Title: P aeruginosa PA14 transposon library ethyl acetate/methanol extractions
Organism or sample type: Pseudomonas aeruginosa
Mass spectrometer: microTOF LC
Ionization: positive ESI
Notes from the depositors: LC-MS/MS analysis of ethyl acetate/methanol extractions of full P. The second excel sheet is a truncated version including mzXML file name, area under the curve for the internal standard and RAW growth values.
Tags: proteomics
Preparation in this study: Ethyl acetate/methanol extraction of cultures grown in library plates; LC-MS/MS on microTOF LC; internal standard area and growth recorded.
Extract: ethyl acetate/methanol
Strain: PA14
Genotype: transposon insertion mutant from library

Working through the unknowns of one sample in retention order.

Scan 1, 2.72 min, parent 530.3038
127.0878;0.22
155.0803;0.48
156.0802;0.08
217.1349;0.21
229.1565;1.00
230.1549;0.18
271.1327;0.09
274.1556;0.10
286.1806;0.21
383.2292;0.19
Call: Tentatively CCC(C)C(NC(=O)C1CCCN1C(=O)CNC(=O)C1CCCN1C(=O)C(N)Cc1ccccc1)C(=O)O or a related isomer (C27H39N5O6, [M+H]+). Estimated probability 0.52.
Chance of each structure for C27H39N5O6 [M+H]+: CCC(C)C(NC(=O)C1CCCN1C(=O)CNC(=O)C1CCCN1C(=O)C(N)Cc1ccccc1)C(=O)O 36%; CC(C)CC(NC(=O)C1CCCN1C(=O)CNC(=O)C1CCCN1C(=O)C(N)Cc1ccccc1)C(=O)O (in silico) 8%; CCC(C)C(NC(=O)C1CCCN1C(=O)C(Cc1ccccc1)NC(=O)C1CCCN1C(=O)CN)C(=O)O 4%; none of these 52%
Peaks: 127.0878: C6H11N2O+; 156.0802: C11H10N+; 217.1349: C13H17N2O+; 230.1549: C15H20NO+; 271.1327: C17H19O3+; 274.1556: C15H20N3O2+; 286.1806: C18H24NO2+

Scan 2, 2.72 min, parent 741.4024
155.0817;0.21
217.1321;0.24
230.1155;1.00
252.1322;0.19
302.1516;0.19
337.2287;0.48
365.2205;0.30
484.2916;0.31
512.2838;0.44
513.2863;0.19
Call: Tentatively CCC(C)C(NC(=O)C1CCCN1C(=O)CNC(=O)C1CCCN1C(=O)C(N)Cc1ccccc1)C(=O)N1CCCC1C(=O)NC(CC(N)=O)C(=O)O or a related isomer (C36H52N8O9, [M+H]+). Estimated probability 0.62.
Chance of each structure for C36H52N8O9 [M+H]+: CCC(C)C(NC(=O)C1CCCN1C(=O)CNC(=O)C1CCCN1C(=O)C(N)Cc1ccccc1)C(=O)N1CCCC1C(=O)NC(CC(N)=O)C(=O)O 62%; CC(C)CC(NC(=O)C1CCCN1C(=O)CNC(=O)C1CCCN1C(=O)C(N)Cc1ccccc1)C(=O)N1CCCC1C(=O)NC(CC(N)=O)C(=O)O (in silico) 3%; none of these 35%
Peaks: 155.0817: C7H11N2O2+

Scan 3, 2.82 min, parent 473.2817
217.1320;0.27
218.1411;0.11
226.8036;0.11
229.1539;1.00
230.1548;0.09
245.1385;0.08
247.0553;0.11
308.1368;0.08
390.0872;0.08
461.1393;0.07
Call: Ion C25H37N4O5+, likely [M+H]+ of C25H36N4O5; structure open. A better scan would help confirm this. Estimated probability 0.74.
Chance of each structure for C25H36N4O5 [M+H]+: CCC(C)C(NC(=O)C1CCCN1C(=O)C(Cc1ccccc1)NC(=O)C1CCCN1)C(=O)O (in silico) 14%; none of these 86%
Peaks: 229.1539: C11H21N2O3+

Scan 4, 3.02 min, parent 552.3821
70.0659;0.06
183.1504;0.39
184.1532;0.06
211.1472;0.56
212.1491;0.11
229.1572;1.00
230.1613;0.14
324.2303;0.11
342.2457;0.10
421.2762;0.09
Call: Ion C28H50N5O6+, likely [M+H]+ of C28H49N5O6; structure open. Estimated probability 0.77.
Chance of each structure for C28H49N5O6 [M+H]+: CC(C)CC(N)C(=O)N1CCCC1C(=O)NC(CC(C)C)C(=O)N1CCCC1C(=O)NC(CC(C)C)C(=O)O 15%; CCC(C)C(N)C(=O)N1CCCC1C(=O)NC(C(=O)N1CCCC1C(=O)NC(C(=O)O)C(C)CC)C(C)CC (in silico) 3%; none of these 82%
Peaks: 70.0659: C4H8N+; 183.1504: C10H19N2O+; 211.1472: C16H19+; 324.2303: C17H30N3O3+; 342.2457: C22H32NO2+; 421.2762: C22H37N4O4+

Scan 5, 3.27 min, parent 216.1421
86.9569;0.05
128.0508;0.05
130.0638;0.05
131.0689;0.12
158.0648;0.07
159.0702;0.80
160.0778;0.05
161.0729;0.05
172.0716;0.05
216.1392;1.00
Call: Composition C14H18NO+; not identified further.

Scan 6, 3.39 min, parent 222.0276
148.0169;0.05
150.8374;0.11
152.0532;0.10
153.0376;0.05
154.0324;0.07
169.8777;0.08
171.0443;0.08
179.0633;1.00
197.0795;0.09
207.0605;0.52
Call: Likely calcium adduct ion: CaC9H12NOS+. A better scan would help confirm this. Estimated probability 0.67.

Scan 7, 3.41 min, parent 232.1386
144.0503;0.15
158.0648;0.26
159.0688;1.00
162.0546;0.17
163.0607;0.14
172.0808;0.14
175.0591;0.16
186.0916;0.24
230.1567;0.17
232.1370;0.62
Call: Likely calcium adduct ion: CaC13H22N+. A better scan would help confirm this. Estimated probability 0.63.

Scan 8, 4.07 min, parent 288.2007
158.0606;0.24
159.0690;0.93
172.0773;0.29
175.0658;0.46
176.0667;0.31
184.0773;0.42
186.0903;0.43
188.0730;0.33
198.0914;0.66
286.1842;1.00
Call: Tentative composition C18H26NO2+.
